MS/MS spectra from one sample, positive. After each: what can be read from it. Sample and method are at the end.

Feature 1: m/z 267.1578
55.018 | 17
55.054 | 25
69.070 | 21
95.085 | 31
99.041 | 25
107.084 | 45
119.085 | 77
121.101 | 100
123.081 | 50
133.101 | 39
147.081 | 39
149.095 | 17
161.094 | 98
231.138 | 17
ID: C15H23O4+; most likely C15H22O4 as [M+H]+. No structure assigned. Confidence 0.71. tR 379 s.
Peak formulas, by exact mass: m/z 55.018 C3H3O+ | m/z 55.054 C4H7+ | m/z 69.070 C5H9+ | m/z 119.085 C9H11+ | m/z 123.081 C8H11O+ | m/z 133.101 C10H13+ | m/z 147.081 C10H11O+ | m/z 149.095 C10H13O+ | m/z 231.138 C15H19O2+

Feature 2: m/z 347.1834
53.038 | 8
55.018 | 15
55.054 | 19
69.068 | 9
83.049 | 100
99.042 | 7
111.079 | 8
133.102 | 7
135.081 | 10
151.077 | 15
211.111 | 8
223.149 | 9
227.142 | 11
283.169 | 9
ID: C20H27O5+; most likely C20H26O5 as [M+H]+. No structure assigned. Confidence 0.79. tR 380 s.
Peak formulas, by exact mass: m/z 53.038 C4H5+ | m/z 55.018 C3H3O+ | m/z 55.054 C4H7+ | m/z 83.049 C5H7O+ | m/z 133.102 C10H13+ | m/z 135.081 C9H11O+ | m/z 283.169 C19H23O2+

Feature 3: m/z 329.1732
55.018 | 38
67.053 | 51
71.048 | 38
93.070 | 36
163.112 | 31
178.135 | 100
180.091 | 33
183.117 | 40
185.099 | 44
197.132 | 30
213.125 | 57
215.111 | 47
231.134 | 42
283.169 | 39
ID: Composition C20H25O4+; not identified further. tR 380 s.

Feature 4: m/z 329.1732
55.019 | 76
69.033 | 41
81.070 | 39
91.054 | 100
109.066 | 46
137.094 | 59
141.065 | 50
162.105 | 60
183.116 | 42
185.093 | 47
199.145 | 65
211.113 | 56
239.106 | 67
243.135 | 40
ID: Composition C20H25O4+; not identified further. tR 381 s.

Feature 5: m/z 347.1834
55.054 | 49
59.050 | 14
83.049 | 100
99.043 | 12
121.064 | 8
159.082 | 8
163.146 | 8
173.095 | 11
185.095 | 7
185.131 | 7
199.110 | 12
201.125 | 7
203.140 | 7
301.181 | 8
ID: C20H27O5+; most likely C20H26O5 as [M+H]+. No structure assigned. Confidence 0.82. tR 382 s.
Candidates, with the chance of each: 0.18 Brevilin a, CC=C(C)C(=O)OC1C2C(CC(C)C3C=CC(=O)C31C)OC(=O)C2C as [M+H]+ | 0.07 Senecioylplenolin, CC(C)=CC(=O)OC1C2C(CC(C)C3C=CC(=O)C31C)OC(=O)C2C as [M+H]+ | 0.03 CC(C)=CC(=O)OC1C2C(CC(C)C3C(O)CC(=O)C13C)OC(=O)C2C as [M+H-H2O]+ | 0.72 something else
Peak formulas, by exact mass: m/z 55.054 C4H7+ | m/z 59.050 C3H7O+ | m/z 83.049 C5H7O+ | m/z 99.043 C5H7O2+ | m/z 121.064 C8H9O+

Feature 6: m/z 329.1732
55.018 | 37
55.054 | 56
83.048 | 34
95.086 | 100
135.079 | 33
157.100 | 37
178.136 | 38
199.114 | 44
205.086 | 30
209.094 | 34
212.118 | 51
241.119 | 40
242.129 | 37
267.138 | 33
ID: Composition C20H25O4+; not identified further. tR 382 s.

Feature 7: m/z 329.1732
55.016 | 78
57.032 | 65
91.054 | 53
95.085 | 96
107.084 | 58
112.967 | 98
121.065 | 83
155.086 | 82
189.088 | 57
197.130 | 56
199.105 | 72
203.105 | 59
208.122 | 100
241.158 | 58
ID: Ion formula probably C20H25O4+. Much of the strong signal is not assigned to this ion. tR 383 s.

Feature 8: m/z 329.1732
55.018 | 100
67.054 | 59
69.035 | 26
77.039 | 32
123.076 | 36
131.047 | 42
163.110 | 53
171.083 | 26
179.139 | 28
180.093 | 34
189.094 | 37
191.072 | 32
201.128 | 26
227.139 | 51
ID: Composition C20H25O4+; not identified further. tR 384 s.

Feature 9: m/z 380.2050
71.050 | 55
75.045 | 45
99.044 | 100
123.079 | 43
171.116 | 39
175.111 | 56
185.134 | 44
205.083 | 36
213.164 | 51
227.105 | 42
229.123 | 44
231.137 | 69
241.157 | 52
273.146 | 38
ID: Composition C20H30NO6+; not identified further. tR 385 s.

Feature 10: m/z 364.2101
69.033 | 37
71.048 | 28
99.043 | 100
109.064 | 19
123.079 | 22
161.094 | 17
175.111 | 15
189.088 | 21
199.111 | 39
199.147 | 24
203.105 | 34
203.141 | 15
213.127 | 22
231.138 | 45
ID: Composition C20H30NO5+; not identified further. A better scan would help confirm this. tR 386 s.

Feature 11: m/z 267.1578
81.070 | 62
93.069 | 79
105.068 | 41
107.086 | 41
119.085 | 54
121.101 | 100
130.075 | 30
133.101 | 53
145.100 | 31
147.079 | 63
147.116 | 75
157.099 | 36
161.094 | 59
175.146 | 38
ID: C15H23O4+; most likely C15H22O4 as [M+H]+. No structure assigned. tR 386 s.

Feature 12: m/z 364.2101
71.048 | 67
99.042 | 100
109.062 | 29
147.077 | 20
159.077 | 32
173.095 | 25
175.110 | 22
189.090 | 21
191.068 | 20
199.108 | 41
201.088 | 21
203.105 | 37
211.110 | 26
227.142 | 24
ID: Composition C20H30NO5+; not identified further. A better scan would help confirm this. Much of the strong signal is not assigned to this ion. tR 387 s.

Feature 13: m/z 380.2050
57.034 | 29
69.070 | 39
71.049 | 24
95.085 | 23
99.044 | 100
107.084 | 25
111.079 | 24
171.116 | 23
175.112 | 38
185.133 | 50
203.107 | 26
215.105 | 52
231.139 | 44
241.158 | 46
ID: C20H30NO6+; most likely C20H26O6 as [M+NH4]+. No structure assigned. Class: Prenol lipids. Confidence 0.87. tR 388 s.
Candidates for C20H26O6 [M+NH4]+, with the chance of each: 0.38 Eupatoriopicrine, C=C1C(=O)OC2C=C(C)CCC=C(C)CC(OC(=O)C(=CCO)CO)C12 | 0.07 eupatoriopikrin, C=C1C(=O)OC2C=C(C)CCC=C(C)CC(OC(=O)C=C(CO)CO)C12 | 0.04 C=C1C(=O)OC2C1CCC(COC(=O)CCC(C)=O)=CCCC1(C)OC21 | 0.51 something else
Peak formulas, by exact mass: m/z 57.034 C3H5O+ | m/z 69.070 C5H9+ | m/z 71.049 C4H7O+ | m/z 95.085 C7H11+ | m/z 99.044 C5H7O2+ | m/z 171.116 C13H15+ | m/z 175.112 C12H15O+ | m/z 185.133 C14H17+ | m/z 203.107 C13H15O2+ | m/z 231.139 C15H19O2+

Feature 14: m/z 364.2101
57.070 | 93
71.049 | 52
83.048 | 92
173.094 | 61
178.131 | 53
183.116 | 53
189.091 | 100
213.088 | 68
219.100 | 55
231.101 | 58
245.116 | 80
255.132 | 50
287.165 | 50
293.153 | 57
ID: Composition C20H30NO5+; not identified further. tR 388 s.

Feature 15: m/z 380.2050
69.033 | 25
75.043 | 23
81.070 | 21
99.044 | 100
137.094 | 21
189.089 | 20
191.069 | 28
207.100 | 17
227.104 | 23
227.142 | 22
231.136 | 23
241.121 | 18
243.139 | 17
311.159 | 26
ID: C20H30NO6+; most likely C20H26O6 as [M+NH4]+. No structure assigned. A better scan would help confirm this. Confidence 0.77. tR 389 s.
Candidates for C20H26O6 [M+NH4]+, with the chance of each: 0.16 Eupatoriopicrine, C=C1C(=O)OC2C=C(C)CCC=C(C)CC(OC(=O)C(=CCO)CO)C12 | 0.11 eupatoriopikrin, C=C1C(=O)OC2C=C(C)CCC=C(C)CC(OC(=O)C=C(CO)CO)C12 | 0.05 C=CC1(C)CC(OC(=O)C(=CCO)CO)C2C(=C)C(=O)OC2C1C(=C)C | 0.04 C=C1C(=O)OC2CC(C)=CCCC(C)=CC(OC(=O)C(=CCO)CO)C12 | 0.64 something else
Peak formulas, by exact mass: m/z 69.033 C4H5O+ | m/z 75.043 C3H7O2+ | m/z 81.070 C6H9+ | m/z 99.044 C5H7O2+ | m/z 227.142 C16H19O+ | m/z 243.139 C16H19O2+

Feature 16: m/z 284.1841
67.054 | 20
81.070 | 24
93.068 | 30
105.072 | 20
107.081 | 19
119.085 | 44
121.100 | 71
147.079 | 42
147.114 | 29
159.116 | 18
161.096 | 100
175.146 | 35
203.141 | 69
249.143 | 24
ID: Composition C15H26NO4+; not identified further. This ion alone may not settle the call. tR 389 s.

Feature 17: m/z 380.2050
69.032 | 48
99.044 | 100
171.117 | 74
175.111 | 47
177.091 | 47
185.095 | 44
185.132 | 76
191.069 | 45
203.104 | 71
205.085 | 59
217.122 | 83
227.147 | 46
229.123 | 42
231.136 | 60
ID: C20H30NO6+; most likely C20H26O6 as [M+NH4]+. No structure assigned. tR 390 s.

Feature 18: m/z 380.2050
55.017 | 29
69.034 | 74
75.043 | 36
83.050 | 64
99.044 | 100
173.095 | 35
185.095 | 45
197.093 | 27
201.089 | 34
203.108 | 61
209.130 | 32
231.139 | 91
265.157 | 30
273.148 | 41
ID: C20H30NO6+; most likely C20H26O6 as [M+NH4]+. No structure assigned. Confidence 0.73. tR 391 s.
Candidates for C20H26O6 [M+NH4]+, with the chance of each: 0.13 arnifolin, C=C1C(=O)OC2CC(C)C3C(O)CC(=O)C3(C)C(OC(=O)C(C)=CC)C12 | 0.87 something else
Peak formulas, by exact mass: m/z 55.017 C3H3O+ | m/z 69.034 C4H5O+ | m/z 75.043 C3H7O2+ | m/z 83.050 C5H7O+ | m/z 99.044 C5H7O2+ | m/z 173.095 C12H13O+ | m/z 231.139 C15H19O2+ | m/z 273.148 C17H21O3+

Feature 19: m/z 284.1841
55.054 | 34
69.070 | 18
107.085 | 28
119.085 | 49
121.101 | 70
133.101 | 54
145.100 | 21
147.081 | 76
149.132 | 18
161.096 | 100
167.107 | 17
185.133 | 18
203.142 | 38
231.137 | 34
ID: C15H26NO4+; most likely C15H22O4 as [M+NH4]+. No structure assigned. Confidence 0.95. tR 391 s.
Peak formulas, by exact mass: m/z 55.054 C4H7+ | m/z 69.070 C5H9+ | m/z 107.085 C8H11+ | m/z 133.101 C10H13+ | m/z 147.081 C10H11O+ | m/z 149.132 C11H17+ | m/z 167.107 C10H15O2+ | m/z 185.133 C14H17+ | m/z 231.137 C15H19O2+

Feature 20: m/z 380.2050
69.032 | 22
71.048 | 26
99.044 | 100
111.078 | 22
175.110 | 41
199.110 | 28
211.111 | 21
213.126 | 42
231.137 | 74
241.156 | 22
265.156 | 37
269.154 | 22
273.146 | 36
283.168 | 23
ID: Composition C20H30NO6+; not identified further. A better scan would help confirm this. tR 392 s.

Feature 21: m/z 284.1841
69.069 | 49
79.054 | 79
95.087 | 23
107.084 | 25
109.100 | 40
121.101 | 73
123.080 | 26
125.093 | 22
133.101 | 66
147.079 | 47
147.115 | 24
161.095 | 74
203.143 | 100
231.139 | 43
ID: Ion formula probably C15H26NO4+. This ion alone may not settle the call. Confidence 0.90. tR 392 s.
Peak formulas, by exact mass: m/z 69.069 C5H9+ | m/z 79.054 C6H7+ | m/z 123.080 C8H11O+ | m/z 133.101 C10H13+ | m/z 203.143 C14H19O+ | m/z 231.139 C15H19O2+

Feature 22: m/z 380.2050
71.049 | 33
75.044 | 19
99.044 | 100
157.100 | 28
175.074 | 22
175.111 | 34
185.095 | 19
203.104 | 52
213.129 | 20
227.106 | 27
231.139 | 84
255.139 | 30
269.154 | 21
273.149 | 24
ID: C20H30NO6+; most likely C20H26O6 as [M+NH4]+. No structure assigned. Confidence 0.83. tR 393 s.
Candidates for C20H26O6 [M+NH4]+, with the chance of each: 0.20 Eupatoriopicrine, C=C1C(=O)OC2C=C(C)CCC=C(C)CC(OC(=O)C(=CCO)CO)C12 | 0.14 eupatoriopikrin, C=C1C(=O)OC2C=C(C)CCC=C(C)CC(OC(=O)C=C(CO)CO)C12 | 0.06 C=CC1(C)CC(OC(=O)C(=CCO)CO)C2C(=C)C(=O)OC2C1C(=C)C | 0.05 C=C1C(=O)OC2CC(C)=CCCC(C)=CC(OC(=O)C(=CCO)CO)C12 | 0.55 something else
Peak formulas, by exact mass: m/z 71.049 C4H7O+ | m/z 75.044 C3H7O2+ | m/z 99.044 C5H7O2+ | m/z 175.111 C12H15O+ | m/z 231.139 C15H19O2+ | m/z 255.139 C17H19O2+ | m/z 269.154 C18H21O2+ | m/z 273.149 C17H21O3+

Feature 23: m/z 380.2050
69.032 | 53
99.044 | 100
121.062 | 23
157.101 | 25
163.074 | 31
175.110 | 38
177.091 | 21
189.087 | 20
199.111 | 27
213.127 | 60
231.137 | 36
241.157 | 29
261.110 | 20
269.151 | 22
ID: Composition C20H30NO6+; not identified further. tR 395 s.

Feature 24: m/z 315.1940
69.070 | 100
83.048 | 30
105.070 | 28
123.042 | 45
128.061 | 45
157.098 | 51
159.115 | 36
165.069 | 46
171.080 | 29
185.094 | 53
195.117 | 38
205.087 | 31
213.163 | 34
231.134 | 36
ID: Composition C20H27O3+; not identified further. tR 395 s.

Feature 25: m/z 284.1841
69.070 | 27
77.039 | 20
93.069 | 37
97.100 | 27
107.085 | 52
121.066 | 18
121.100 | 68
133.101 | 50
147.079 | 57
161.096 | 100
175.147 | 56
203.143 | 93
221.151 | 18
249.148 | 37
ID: Ion formula probably C15H26NO4+. This ion alone may not settle the call. tR 396 s.

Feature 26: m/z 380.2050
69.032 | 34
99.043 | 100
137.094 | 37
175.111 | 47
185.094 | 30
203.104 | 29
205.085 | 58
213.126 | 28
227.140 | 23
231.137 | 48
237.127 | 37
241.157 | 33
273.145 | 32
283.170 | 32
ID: C20H30NO6+; most likely C20H26O6 as [M+NH4]+. No structure assigned. tR 396 s.

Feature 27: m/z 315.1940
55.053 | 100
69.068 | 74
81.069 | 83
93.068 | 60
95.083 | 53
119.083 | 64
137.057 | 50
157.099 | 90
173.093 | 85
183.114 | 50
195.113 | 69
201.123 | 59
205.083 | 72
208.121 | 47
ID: Composition C20H27O3+; not identified further. Much of the strong signal is not assigned to this ion. tR 397 s.

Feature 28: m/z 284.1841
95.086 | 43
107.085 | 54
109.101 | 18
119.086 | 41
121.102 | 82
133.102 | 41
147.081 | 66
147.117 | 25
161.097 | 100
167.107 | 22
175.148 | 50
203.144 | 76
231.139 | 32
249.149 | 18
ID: C15H26NO4+; most likely C15H22O4 as [M+NH4]+. No structure assigned. Confidence 0.96. tR 398 s.
Peak formulas, by exact mass: m/z 95.086 C7H11+ | m/z 107.085 C8H11+ | m/z 109.101 C8H13+ | m/z 119.086 C9H11+ | m/z 133.102 C10H13+ | m/z 147.081 C10H11O+ | m/z 147.117 C11H15+ | m/z 167.107 C10H15O2+ | m/z 175.148 C13H19+ | m/z 203.144 C14H19O+ | m/z 231.139 C15H19O2+ | m/z 249.149 C15H21O3+

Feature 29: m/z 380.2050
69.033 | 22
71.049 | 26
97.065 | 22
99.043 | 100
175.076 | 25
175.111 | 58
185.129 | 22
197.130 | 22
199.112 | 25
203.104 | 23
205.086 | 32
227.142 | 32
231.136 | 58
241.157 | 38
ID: C20H30NO6+; most likely C20H26O6 as [M+NH4]+. No structure assigned. tR 398 s.

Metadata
Sample origin: Sandwithia guyanensis
Instrument: 6520 Quadrupole Time-of-Flight LC/MS
Preparation in this study: Bark extract fractionated chromatographically; fractions analysed by LC-MS/MS in positive mode on an Agilent 6520 QTOF.
Sample metadata: material: bark; fraction: F5
Study: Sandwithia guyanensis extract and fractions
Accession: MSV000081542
